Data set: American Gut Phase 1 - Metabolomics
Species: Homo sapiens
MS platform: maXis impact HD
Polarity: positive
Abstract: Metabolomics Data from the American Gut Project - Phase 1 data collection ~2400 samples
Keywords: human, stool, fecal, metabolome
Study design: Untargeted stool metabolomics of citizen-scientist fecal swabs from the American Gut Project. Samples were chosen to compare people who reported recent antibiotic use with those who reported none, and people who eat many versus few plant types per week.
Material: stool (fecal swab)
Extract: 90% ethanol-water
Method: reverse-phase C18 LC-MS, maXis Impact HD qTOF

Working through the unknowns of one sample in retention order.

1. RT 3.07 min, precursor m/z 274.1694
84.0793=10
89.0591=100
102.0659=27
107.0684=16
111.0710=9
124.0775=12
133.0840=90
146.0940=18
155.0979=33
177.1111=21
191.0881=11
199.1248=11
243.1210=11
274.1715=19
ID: No confident match or formula.

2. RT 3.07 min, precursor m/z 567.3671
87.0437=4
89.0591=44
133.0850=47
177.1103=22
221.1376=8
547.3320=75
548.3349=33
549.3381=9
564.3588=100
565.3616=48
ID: Best ion formula, uncertain: C23H55N2O13+. Another ion of the same compound would help confirm this. Some main peaks are unassigned, so the spectrum may be mixed.

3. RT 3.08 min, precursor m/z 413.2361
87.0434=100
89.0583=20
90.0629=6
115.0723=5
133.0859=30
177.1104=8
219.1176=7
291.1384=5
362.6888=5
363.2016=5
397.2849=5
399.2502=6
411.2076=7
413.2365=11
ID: Best ion formula, uncertain: C18H37O10+. (p = 0.57).
Assigned peaks: m/z 413.2365 precursor; m/z 363.2016 C17H31O8+ (loss of CH6O2); m/z 177.1104 C8H17O4+; m/z 133.0859 C6H13O3+; m/z 89.0583 C4H9O2+; m/z 87.0434 C4H7O2+

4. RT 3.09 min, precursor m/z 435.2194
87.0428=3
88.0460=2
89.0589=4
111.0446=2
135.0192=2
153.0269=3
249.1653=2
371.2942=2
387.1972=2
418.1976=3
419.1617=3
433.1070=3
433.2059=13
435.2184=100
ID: The ion is C18H36NaO10+. Another ion of the same compound would help confirm this.

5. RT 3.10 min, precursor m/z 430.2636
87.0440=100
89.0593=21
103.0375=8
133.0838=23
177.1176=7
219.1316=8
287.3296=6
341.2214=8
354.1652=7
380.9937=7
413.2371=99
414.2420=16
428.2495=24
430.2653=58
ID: Best ion formula, uncertain: C18H40NO10+. Another ion of the same compound would help confirm this. (p = 0.89).
Assigned peaks: m/z 430.2653 precursor; m/z 413.2371 C18H37O10+ (loss of NH3); m/z 103.0375 C4H7O3+; m/z 89.0593 C4H9O2+; m/z 87.0440 C4H7O2+

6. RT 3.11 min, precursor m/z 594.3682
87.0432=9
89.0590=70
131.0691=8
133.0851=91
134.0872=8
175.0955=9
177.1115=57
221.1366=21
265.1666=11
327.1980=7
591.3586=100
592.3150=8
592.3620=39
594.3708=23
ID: Likely formula C25H52O14 ([M+NH4]+, ion C25H56NO14+). (p = 0.89).
Assigned peaks: m/z 594.3708 precursor; m/z 327.1980 C14H31O8+; m/z 265.1666 C15H23NO3+•; m/z 221.1366 C10H21O5+; m/z 177.1115 C8H17O4+; m/z 175.0955 C8H15O4+; m/z 133.0851 C6H13O3+; m/z 131.0691 C6H11O3+; m/z 89.0590 C4H9O2+; m/z 87.0432 C4H7O2+
Ranked candidates for C25H52O14 [M+NH4]+: OCCOCCOCCOCCOCCOCCOCCOCCOCCOCCOCCOCCOCO (in silico) (8%); OCCOCCOCCOCCOCCOCCOCCOCCOCCOCCOCCOCC(O)CO (in silico) (5%); not listed (87%)

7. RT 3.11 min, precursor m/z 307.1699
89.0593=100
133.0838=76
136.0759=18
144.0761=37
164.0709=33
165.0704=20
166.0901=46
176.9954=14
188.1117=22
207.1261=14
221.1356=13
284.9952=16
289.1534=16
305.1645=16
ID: Small ions: 89.0593 C4H9O2+. Commonly read as 89.0593 (polyethylene glycol unit), though other structures fit.

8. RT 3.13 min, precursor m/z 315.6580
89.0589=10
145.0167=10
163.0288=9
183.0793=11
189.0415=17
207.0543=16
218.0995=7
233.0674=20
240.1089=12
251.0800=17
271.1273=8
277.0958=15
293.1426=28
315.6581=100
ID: Small ions: 89.0589 C4H9O2+. Commonly read as 89.0589 (polyethylene glycol unit), though other structures fit.

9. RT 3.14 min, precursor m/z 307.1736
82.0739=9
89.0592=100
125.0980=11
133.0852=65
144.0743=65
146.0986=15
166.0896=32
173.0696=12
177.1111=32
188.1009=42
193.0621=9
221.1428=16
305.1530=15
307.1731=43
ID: Small ions: 89.0592 C4H9O2+. Commonly read as 89.0592 (polyethylene glycol unit), though other structures fit.

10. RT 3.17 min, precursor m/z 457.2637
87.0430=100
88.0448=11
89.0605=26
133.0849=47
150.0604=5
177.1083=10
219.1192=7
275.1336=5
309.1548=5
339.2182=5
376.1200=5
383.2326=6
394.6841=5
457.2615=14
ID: Best ion formula, uncertain: C20H41O11+. A better scan would help confirm this. (p = 0.84).
Assigned peaks: m/z 457.2615 precursor; m/z 133.0849 C6H13O3+; m/z 87.0430 C4H7O2+

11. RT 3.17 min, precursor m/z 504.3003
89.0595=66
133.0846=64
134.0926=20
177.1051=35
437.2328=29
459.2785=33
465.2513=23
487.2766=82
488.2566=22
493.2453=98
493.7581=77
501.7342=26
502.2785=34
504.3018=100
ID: Best ion formula, uncertain: C21H46NO12+. Another ion of the same compound would help confirm this.

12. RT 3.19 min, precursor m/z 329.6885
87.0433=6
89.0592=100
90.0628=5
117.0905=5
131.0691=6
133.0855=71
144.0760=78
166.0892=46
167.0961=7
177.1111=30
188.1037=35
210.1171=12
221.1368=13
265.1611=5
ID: Small ions: 89.0592 C4H9O2+, 87.0433 C4H7O2+. Commonly read as 89.0592 (polyethylene glycol unit), though other structures fit.

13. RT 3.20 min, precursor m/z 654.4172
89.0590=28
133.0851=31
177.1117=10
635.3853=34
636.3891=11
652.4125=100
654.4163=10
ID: Likely HO-PEG14-OH, OCCOCCOCCOCCOCCOCCOCCOCCOCCOCCOCCOCCOCCOCCO (C28H58O15, [M+NH4]+). What was isolated is the M+2 isotope of that ion. (p = 0.72)

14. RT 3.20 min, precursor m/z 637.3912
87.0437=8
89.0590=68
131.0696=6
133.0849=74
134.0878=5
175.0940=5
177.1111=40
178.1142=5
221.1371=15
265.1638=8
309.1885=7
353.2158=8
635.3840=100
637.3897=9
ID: [M+H]+ of C28H58O15; best candidate, uncertain: HO-PEG14-OH, OCCOCCOCCOCCOCCOCCOCCOCCOCCOCCOCCOCCOCCOCCO. What was isolated is the M+2 isotope of that ion. (p = 0.53)

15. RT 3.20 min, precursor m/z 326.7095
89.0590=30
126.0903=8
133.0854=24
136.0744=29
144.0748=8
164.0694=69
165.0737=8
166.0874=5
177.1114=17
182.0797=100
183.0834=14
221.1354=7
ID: Small ions: 89.0590 C4H9O2+. Commonly read as 89.0590 (polyethylene glycol unit), though other structures fit.

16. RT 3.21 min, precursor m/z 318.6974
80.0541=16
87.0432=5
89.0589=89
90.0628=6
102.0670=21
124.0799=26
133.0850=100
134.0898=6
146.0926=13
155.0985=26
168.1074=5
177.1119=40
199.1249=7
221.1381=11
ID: Small ions: 89.0589 C4H9O2+, 87.0432 C4H7O2+. Commonly read as 89.0589 (polyethylene glycol unit), though other structures fit.

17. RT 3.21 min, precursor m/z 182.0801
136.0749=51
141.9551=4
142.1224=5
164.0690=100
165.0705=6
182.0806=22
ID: Likely formula C9H11NO3 ([M+H]+, ion C9H12NO3+). A better scan would help confirm this. (p = 0.82).
Assigned peaks: m/z 182.0806 precursor; m/z 164.0690 C9H10NO2+ (loss of H2O); m/z 136.0749 C8H10NO+ (loss of CH2O2)

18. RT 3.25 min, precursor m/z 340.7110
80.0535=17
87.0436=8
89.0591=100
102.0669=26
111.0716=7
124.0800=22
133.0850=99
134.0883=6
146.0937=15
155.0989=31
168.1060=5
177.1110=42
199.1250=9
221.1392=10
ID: Small ions: 89.0591 C4H9O2+, 87.0436 C4H7O2+. Commonly read as 89.0591 (polyethylene glycol unit), though other structures fit.

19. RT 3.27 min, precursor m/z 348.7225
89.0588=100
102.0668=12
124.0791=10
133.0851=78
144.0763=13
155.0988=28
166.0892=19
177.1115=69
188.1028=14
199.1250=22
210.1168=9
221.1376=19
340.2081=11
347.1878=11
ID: Small ions: 89.0588 C4H9O2+. Commonly read as 89.0588 (polyethylene glycol unit), though other structures fit.

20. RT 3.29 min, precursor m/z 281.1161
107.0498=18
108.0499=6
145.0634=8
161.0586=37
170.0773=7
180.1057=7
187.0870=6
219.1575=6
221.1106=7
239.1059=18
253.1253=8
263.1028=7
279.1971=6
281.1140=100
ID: The ion is C18H17O3+.

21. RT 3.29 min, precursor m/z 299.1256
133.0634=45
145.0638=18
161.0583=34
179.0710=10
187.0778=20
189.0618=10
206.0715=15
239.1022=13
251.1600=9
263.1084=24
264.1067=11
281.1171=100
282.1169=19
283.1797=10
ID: Best ion formula, uncertain: C18H19O4+. (p = 0.89).
Assigned peaks: m/z 281.1171 C18H17O3+ (loss of H2O); m/z 206.0715 C15H10O+•; m/z 161.0583 C10H9O2+; m/z 145.0638 C10H9O+; m/z 133.0634 C9H9O+
Ranked candidates for C18H18O4 [M+H]+: Enterolactone, O=C1OCC(Cc2cccc(O)c2)C1Cc1cccc(O)c1 (35%); not listed (65%)

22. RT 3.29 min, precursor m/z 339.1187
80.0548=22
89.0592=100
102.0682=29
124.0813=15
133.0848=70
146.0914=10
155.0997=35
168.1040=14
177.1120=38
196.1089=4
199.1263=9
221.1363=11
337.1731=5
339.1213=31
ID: The ion is C18H20NaO5+. Another ion of the same compound would help confirm this.

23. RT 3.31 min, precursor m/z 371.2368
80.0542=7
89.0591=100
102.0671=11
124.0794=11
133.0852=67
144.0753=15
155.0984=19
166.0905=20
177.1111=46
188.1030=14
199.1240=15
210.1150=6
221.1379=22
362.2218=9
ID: Small ions: 144.0753 C5H10N3O2+, 89.0591 C4H9O2+. Commonly read as 89.0591 (polyethylene glycol unit), though other structures fit.

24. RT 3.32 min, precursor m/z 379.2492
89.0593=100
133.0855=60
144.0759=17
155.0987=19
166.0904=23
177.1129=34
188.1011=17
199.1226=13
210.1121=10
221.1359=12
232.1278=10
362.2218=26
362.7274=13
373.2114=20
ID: Best ion formula, uncertain: C22H35O5+. A better scan would help confirm this.

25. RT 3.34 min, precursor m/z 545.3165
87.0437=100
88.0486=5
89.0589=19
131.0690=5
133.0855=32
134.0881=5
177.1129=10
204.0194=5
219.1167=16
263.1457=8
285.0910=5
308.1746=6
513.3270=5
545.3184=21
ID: Best ion formula, uncertain: C24H49O13+. (p = 0.68).
Assigned peaks: m/z 545.3184 precursor; m/z 263.1457 C12H23O6+; m/z 219.1167 C17H15+; m/z 133.0855 C6H13O3+; m/z 131.0690 C6H11O3+; m/z 89.0589 C4H9O2+; m/z 87.0437 C4H7O2+

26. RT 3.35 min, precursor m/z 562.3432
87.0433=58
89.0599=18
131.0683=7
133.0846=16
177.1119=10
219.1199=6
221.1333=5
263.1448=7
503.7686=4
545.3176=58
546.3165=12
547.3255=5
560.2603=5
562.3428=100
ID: Likely formula C24H48O13 ([M+NH4]+, ion C24H52NO13+). Class: Organooxygen compounds. (p = 0.97).
Assigned peaks: m/z 562.3428 precursor; m/z 219.1199 C10H19O5+; m/z 177.1119 C8H17O4+; m/z 133.0846 C6H13O3+; m/z 131.0683 C6H11O3+; m/z 89.0599 C4H9O2+; m/z 87.0433 C4H7O2+
Ranked candidates for C24H48O13 [M+NH4]+: CC(=O)OCCOCCOCCOCCOCCOCCOCCOCCOCCOCCOCCO (in silico) (21%); not listed (79%)

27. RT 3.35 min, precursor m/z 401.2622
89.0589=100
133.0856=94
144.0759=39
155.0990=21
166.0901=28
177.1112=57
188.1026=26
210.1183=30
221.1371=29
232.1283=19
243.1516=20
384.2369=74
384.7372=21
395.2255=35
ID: Best ion formula, uncertain: C20H37N2O6+. A better scan would help confirm this. (p = 0.66).
Assigned peaks: m/z 384.2369 C20H34NO6+ (loss of NH3); m/z 221.1371 C10H21O5+; m/z 177.1112 C8H17O4+; m/z 133.0856 C6H13O3+; m/z 89.0589 C4H9O2+

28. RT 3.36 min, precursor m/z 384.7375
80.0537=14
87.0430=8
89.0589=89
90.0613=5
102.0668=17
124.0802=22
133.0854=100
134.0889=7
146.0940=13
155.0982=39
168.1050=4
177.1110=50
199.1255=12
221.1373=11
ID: Small ions: 89.0589 C4H9O2+, 87.0430 C4H7O2+. Commonly read as 89.0589 (polyethylene glycol unit), though other structures fit.

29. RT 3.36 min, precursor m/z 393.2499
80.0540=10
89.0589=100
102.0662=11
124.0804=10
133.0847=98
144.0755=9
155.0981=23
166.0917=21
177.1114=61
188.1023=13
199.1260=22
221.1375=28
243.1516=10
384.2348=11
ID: Small ions: 89.0589 C4H9O2+. Commonly read as 89.0589 (polyethylene glycol unit), though other structures fit.
